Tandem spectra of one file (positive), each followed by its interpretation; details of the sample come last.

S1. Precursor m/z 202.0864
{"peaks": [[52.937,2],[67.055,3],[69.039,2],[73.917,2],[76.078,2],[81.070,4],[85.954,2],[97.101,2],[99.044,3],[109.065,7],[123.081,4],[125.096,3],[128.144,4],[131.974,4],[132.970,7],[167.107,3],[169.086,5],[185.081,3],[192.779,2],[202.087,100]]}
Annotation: Ion formula probably C12H12NO2+. This scan alone may not settle the call. Observed at 0.9 min.

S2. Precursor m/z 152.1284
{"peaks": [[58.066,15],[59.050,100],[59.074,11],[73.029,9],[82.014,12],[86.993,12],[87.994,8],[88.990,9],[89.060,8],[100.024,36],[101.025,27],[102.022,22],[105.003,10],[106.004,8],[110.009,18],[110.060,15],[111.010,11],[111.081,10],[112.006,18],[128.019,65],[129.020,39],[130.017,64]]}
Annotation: Ion C6H18NO3+, likely [M+NH4]+ of C6H14O3; structure open. Much of the strong signal is not assigned to this ion. Observed at 0.6 min.

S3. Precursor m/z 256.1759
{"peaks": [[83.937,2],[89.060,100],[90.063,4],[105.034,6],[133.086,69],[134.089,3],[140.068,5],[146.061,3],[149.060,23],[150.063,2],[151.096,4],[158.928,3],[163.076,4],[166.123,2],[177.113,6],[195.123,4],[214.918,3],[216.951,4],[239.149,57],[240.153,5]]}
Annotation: Likely pentaethylene glycol, OCCOCCOCCOCCOCCO (C10H22O6, [M+NH4]+). Likely class: Organooxygen compounds. Confidence 0.89. Observed at 1.0 min.
Candidates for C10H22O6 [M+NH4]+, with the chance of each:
- pentaethylene glycol, OCCOCCOCCOCCOCCO (0.89)
- none of these (0.11)
Annotated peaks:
- 89.060 C4H9O2+ (piece *CCOCCO)
- 105.034 C7H5O+
- 133.086 C6H13O3+ (piece *CCOCCOCCO)
- 177.113 C8H17O4+ (piece *CCOCCOCCOCCO)
- 195.123 C8H19O5+ (piece *OCCOCCOCCOCCO)
- 239.149 C10H23O6+

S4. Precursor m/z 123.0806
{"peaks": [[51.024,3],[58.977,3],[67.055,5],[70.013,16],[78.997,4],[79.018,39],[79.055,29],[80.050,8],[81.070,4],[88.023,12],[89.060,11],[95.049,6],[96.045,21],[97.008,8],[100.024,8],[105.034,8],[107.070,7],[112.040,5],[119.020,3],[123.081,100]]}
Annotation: Ion C8H11O+, likely [M+H]+ of C8H10O; structure open. Observed at 0.9 min.

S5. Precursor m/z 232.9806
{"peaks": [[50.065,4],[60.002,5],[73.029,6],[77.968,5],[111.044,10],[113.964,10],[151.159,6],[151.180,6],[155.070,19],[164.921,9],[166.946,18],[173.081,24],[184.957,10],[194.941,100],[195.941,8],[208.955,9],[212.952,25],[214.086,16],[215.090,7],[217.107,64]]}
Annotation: Likely inorganic or metal-containing ion. This scan alone may not settle the call. Confidence 0.78. Observed at 0.4 min.

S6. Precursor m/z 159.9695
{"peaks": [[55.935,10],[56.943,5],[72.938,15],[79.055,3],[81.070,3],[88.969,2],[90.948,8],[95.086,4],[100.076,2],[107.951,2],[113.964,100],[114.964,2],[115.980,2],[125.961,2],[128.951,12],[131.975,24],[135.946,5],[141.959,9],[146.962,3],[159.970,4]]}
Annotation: Likely inorganic or metal-containing ion. Confidence 0.80. Observed at 0.7 min.

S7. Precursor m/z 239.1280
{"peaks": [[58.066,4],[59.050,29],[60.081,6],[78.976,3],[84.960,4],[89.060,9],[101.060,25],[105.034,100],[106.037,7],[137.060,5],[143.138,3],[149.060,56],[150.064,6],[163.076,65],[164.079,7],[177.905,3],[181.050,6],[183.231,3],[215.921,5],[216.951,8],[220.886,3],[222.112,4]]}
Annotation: Ion C13H19O4+, likely [M+H]+ of C13H18O4; structure open. Confidence 0.71. Observed at 0.7 min.
Annotated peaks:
- 59.050 C3H7O+
- 89.060 C4H9O2+
- 101.060 C5H9O2+
- 105.034 C7H5O+
- 137.060 C8H9O2+
- 149.060 C9H9O2+
- 163.076 C10H11O2+
- 181.050 C9H9O4+

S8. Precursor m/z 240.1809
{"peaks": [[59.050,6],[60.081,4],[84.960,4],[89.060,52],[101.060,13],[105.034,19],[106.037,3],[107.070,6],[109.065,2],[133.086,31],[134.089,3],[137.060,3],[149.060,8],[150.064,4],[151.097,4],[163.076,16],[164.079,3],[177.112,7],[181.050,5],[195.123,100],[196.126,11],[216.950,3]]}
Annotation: Likely 3,6,9,12-Tetraoxatetradecan-1-ol, CCOCCOCCOCCOCCO (C10H22O5, [M+NH4]+). Likely class: Organooxygen compounds. Confidence 0.70. Observed at 0.6 min.
Candidates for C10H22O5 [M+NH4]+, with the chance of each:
- 3,6,9,12-Tetraoxatetradecan-1-ol, CCOCCOCCOCCOCCO (0.70)
- none of these (0.30)
Annotated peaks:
- 59.050 C3H7O+
- 89.060 C4H9O2+
- 101.060 C5H9O2+
- 107.070 C4H11O3+ (piece *OCCOCCO)
- 151.097 C6H15O4+ (piece *OCCOCCOCCO)
- 177.112 C8H17O4+
- 195.123 C8H19O5+

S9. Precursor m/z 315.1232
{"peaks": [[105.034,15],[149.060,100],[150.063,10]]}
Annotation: Likely Diethylene glycol dibenzoate, O=C(OCCOCCOC(=O)c1ccccc1)c1ccccc1 (C18H18O5, [M+H]+). Confidence 0.84. Observed at 0.8 min.
Candidates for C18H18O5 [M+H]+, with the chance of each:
- Diethylene glycol dibenzoate, O=C(OCCOCCOC(=O)c1ccccc1)c1ccccc1 (0.84)
- none of these (0.16)
Annotated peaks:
- 105.034 C7H5O+ benzoyl
- 149.060 C9H9O2+ (piece *CCOC(=O)c1ccccc1)

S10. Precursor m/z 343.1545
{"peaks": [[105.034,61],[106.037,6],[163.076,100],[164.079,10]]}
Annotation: [M+H]+ of C20H22O5; best candidate, uncertain: Di(propylene glycol) dibenzoate, CC(COCC(C)OC(=O)c1ccccc1)OC(=O)c1ccccc1. Likely class: Benzene and substituted derivatives. Confidence 0.61. Observed at 0.5 min.
Candidates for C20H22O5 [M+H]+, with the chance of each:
- Di(propylene glycol) dibenzoate, CC(COCC(C)OC(=O)c1ccccc1)OC(=O)c1ccccc1 (0.61)
- 2-(2-benzoyloxypropoxy)propyl benzoate, CC(COC(=O)c1ccccc1)OCC(C)OC(=O)c1ccccc1 (0.11)
- 3-(3-benzoyloxypropoxy)propyl benzoate, O=C(OCCCOCCCOC(=O)c1ccccc1)c1ccccc1 (0.10)
- 2-(1-benzoyloxypropan-2-yloxy)propyl benzoate, CC(COC(=O)c1ccccc1)OC(C)COC(=O)c1ccccc1 (0.09)
- none of these (0.09)
Annotated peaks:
- 105.034 C7H5O+
- 163.076 C10H11O2+

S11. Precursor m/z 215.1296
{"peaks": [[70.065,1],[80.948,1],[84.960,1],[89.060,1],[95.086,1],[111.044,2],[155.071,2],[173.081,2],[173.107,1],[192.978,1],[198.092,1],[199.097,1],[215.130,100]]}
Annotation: Small ions: 173.107 C11H13N2+, 173.081 C8H13O4+, 155.071 C8H11O3+, 111.044 C6H7O2+, 95.086 C7H11+, 89.060 C4H9O2+, 70.065 C4H8N+. No formula scored well. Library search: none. Observed at 0.5 min.

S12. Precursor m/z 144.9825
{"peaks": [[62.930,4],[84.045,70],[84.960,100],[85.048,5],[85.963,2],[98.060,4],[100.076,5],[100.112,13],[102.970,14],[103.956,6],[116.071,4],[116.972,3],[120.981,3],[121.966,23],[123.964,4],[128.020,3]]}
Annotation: Likely inorganic or metal-containing ion. Confidence 0.80. Observed at 0.5 min.

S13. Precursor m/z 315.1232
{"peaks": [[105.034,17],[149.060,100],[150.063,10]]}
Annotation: Likely Diethylene glycol dibenzoate, O=C(OCCOCCOC(=O)c1ccccc1)c1ccccc1 (C18H18O5, [M+H]+). Confidence 0.84. Observed at 0.5 min.
Candidates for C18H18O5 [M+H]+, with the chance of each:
- Diethylene glycol dibenzoate, O=C(OCCOCCOC(=O)c1ccccc1)c1ccccc1 (0.84)
- none of these (0.16)
Annotated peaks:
- 105.034 C7H5O+ benzoyl
- 149.060 C9H9O2+ (piece *CCOC(=O)c1ccccc1)

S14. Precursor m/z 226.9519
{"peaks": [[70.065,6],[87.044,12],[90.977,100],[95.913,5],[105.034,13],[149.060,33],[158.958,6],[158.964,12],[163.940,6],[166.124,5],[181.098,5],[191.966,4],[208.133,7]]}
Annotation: Probably not a sample metabolite as such: salt cluster ion, C3HO4F3Na3+. Confidence 0.97. Observed at 0.5 min.

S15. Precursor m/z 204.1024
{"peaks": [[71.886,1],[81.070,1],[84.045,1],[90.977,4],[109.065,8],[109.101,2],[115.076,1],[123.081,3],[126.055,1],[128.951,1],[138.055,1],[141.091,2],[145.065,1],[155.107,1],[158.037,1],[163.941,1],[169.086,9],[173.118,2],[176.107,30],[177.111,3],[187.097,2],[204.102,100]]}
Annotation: Ion formula probably C12H14NO2+. Confidence 0.67. Observed at 0.8 min.
Annotated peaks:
- 81.070 C6H9+
- 109.065 C7H9O+
- 123.081 C8H11O+
- 138.055 C7H8NO2+
- 145.065 C10H9O+
- 176.107 C11H14NO+
- 204.102 C12H14NO2+ (precursor)

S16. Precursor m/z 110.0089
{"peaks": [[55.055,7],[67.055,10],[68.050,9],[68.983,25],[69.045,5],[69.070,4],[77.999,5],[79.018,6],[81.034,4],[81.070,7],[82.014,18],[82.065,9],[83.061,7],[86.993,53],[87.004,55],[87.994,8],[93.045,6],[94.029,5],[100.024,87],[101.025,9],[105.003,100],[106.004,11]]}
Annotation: Probably not a sample metabolite as such: magnesium adduct ion, MgC3H4NO2+. Confidence 0.96. Observed at 0.8 min.

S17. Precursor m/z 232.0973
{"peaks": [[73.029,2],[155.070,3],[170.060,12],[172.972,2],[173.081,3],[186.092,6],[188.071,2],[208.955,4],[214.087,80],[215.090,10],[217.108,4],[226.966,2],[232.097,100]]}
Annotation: Ion C13H14NO3+, likely [M+H]+ of C13H13NO3; structure open. Confidence 0.75. Observed at 0.7 min.
Annotated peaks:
- 170.060 C11H8NO+
- 186.092 C12H12NO+
- 214.087 C13H12NO2+
- 232.097 C13H14NO3+ (precursor)

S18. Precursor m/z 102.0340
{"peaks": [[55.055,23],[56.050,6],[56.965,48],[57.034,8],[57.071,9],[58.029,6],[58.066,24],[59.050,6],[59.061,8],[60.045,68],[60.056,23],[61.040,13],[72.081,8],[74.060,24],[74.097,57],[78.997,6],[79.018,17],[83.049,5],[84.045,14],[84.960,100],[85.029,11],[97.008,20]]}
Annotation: No formula scored well. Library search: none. Observed at 0.5 min.

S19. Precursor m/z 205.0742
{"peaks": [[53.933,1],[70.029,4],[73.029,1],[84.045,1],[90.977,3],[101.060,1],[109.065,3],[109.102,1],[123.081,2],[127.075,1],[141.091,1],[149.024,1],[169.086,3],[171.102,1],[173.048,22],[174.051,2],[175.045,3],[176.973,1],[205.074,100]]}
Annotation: Mass differences fit CH4O to 173.048. Small ions: 123.081 C8H11O+, 109.065 C7H9O+, 84.045 C4H6NO+, 70.029 C3H4NO+. No formula scored well. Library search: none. Observed at 0.7 min.

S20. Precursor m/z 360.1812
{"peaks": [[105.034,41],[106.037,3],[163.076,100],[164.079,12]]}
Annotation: [M+NH4]+ of C20H22O5; best candidate, uncertain: Di(propylene glycol) dibenzoate, CC(COCC(C)OC(=O)c1ccccc1)OC(=O)c1ccccc1. Likely class: Benzene and substituted derivatives. Confidence 0.63. Observed at 0.7 min.
Candidates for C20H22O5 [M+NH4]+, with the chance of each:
- Di(propylene glycol) dibenzoate, CC(COCC(C)OC(=O)c1ccccc1)OC(=O)c1ccccc1 (0.63)
- 2-(2-benzoyloxypropoxy)propyl benzoate, CC(COC(=O)c1ccccc1)OCC(C)OC(=O)c1ccccc1 (0.14)
- 2-(1-benzoyloxypropan-2-yloxy)propyl benzoate, CC(COC(=O)c1ccccc1)OC(C)COC(=O)c1ccccc1 (0.06)
- 3-(3-benzoyloxypropoxy)propyl benzoate, O=C(OCCCOCCCOC(=O)c1ccccc1)c1ccccc1 (0.04)
- none of these (0.13)
Annotated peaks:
- 105.034 C7H5O+
- 163.076 C10H11O2+

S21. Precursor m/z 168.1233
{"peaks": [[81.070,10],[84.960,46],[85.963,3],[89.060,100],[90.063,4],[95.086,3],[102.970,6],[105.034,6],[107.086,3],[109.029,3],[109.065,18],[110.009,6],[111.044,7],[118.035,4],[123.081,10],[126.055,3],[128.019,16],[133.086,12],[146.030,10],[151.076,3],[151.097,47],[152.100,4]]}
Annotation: Likely Triethylene glycol, OCCOCCOCCO (C6H14O4, [M+NH4]+). Likely class: Organooxygen compounds. Confidence 0.79. Observed at 0.4 min.
Candidates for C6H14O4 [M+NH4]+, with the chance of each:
- Triethylene glycol, OCCOCCOCCO (0.79)
- none of these (0.21)
Annotated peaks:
- 89.060 C4H9O2+ (piece *CCOCCO)
- 133.086 C6H13O3+
- 151.097 C6H15O4+

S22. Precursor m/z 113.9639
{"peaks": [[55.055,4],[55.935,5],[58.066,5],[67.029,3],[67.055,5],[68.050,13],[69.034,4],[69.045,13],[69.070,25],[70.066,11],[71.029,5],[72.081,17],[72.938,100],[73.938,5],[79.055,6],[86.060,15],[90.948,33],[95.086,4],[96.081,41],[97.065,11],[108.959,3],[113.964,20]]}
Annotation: Probably not a sample metabolite as such: iron adduct ion, FeC2H4NO+. Confidence 0.97. Observed at 0.7 min.

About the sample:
Instrument: Q Exactive
This injection: run type: pooled QC; method: C18 positive mode DDA Q Exactive
Title: Maternal Infant Mouse Antibiotics
